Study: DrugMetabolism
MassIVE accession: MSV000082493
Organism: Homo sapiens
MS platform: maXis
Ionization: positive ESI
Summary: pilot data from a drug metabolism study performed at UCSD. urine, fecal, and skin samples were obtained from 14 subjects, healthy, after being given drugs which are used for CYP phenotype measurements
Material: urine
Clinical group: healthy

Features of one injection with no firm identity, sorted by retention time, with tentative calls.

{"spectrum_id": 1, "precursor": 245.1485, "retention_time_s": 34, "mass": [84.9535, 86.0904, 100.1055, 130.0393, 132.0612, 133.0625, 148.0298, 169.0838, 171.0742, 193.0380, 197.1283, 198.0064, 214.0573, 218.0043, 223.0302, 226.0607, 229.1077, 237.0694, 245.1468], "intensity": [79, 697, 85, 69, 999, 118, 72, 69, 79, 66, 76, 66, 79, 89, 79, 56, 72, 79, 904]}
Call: Ion formula C11H21N2O4+; adduct and structure open. A better scan would help confirm this. Some main peaks are unassigned, so the spectrum may be mixed.

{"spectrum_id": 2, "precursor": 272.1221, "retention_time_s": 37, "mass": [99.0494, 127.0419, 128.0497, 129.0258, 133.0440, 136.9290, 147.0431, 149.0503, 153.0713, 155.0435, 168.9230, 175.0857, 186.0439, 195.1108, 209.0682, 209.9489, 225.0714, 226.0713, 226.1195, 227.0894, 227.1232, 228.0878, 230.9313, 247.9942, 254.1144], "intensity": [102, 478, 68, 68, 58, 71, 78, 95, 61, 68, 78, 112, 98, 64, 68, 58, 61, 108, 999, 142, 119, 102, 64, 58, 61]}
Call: Ranked ion formulas (unconfirmed): C11H18N3O5+ 0.72. If right, neutral C11H17N3O5, [M+H]+. If C11H18N3O5+: main product ions: 254.1144 C11H16N3O4+, 228.0878 C10H14NO5+, 226.1195 C10H16N3O3+, 226.0713 C10H12NO5+, 195.1108 C10H15N2O2+, 175.0857 C10H11N2O+, 155.0435 C6H7N2O3+, 147.0431 C9H7O2+, 128.0497 C9H6N+. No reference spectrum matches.

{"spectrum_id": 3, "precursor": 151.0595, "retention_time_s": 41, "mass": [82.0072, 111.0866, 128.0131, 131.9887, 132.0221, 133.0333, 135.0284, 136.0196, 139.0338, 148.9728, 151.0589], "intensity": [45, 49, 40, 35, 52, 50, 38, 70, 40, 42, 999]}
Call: Ion formula probably C5H11O5+. Possibly formed in the source.

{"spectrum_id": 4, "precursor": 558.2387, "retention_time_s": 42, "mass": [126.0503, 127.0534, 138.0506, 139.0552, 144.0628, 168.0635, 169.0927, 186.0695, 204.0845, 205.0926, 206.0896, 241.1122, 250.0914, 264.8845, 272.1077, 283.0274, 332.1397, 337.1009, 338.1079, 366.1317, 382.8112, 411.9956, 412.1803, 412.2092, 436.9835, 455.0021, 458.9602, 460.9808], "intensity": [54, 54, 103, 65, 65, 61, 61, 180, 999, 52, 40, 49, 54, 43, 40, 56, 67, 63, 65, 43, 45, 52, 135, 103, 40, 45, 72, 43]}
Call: Likely formula C22H39NO15 ([M+H]+, ion C22H40NO15+).
Candidates for C22H39NO15 [M+H]+, with the chance of each: 0.15 COC1C(CO)OC(OC2C(O)C(CO)OC(O)C2NC(C)=O)C(OC2OC(C)C(O)C(O)C2OC)C1O; 0.04 COCC1OC(OC2C(NC(C)=O)C(O)OC(CO)C2OC2OC(C)C(O)C(O)C2O)C(O)C(O)C1OC; 0.81 not listed
Annotated peaks: 127.0534 = C10H7+; 139.0552 = C11H7+; 168.0635 = C8H10NO3+; 204.0845 = C8H14NO5+; 250.0914 = C9H16NO7+; 272.1077 = C19H14NO+; 283.0274 = C8H11O11+; 338.1079 = C12H20NO10+; 412.1803 = C16H30NO11+ loss of C6H10O4

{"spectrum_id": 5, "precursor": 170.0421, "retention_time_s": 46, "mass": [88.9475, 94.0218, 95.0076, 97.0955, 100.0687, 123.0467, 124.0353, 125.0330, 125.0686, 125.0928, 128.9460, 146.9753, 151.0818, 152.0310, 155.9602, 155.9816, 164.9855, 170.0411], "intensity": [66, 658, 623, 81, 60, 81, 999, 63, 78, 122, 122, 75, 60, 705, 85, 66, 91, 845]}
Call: Ion formula probably C5H9NNaO4+. This spectrum alone may not be enough to confirm it.
Candidates for C5H9NO4 [M+Na]+, with the chance of each: 0.30 glutamic acid, NC(CCC(=O)O)C(=O)O; 0.70 not listed
Annotated peaks: 124.0353 = C4H7NNaO2+ loss of CH2O2; 152.0310 = C5H7NNaO3+ loss of H2O; 170.0411 = C5H9NNaO4+ (precursor)

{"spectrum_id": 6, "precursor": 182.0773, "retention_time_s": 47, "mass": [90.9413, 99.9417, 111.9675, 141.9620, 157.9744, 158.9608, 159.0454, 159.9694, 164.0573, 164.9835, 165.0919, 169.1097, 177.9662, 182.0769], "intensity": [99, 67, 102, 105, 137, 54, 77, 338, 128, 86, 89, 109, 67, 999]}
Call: Ion formula probably C7H13NNaO3+. Another ion of the same compound would help confirm this.

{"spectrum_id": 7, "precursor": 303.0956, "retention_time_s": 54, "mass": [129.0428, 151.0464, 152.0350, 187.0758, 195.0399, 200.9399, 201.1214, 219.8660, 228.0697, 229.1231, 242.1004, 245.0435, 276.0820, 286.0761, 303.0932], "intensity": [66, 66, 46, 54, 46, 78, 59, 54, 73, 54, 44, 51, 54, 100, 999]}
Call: Likely formula C13H16N2O5 ([M+Na]+, ion C13H16N2NaO5+). Another ion of the same compound would help confirm this.
Annotated peaks: 151.0464 = C5H8N2NaO2+ loss of C8H8O3; 152.0350 = C7H6NO3+ loss of C6H10NNaO2; 187.0758 = C12H11O2+ loss of CH5N2NaO3; 245.0435 = C11H10NaO5+ loss of C2H6N2; 276.0820 = C12H15NNaO5+ loss of HCN; 303.0932 = C13H16N2NaO5+ (precursor)

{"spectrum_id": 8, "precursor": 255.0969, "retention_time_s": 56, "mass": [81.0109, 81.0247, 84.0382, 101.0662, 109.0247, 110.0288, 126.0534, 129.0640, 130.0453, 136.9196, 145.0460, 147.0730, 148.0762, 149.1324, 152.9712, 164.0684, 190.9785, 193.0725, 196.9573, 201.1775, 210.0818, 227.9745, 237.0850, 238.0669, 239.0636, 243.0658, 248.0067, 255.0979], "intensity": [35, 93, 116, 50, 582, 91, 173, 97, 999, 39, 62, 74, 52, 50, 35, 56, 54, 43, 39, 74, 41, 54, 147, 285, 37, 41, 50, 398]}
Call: Ion formula C11H15N2O5+; adduct and structure open.
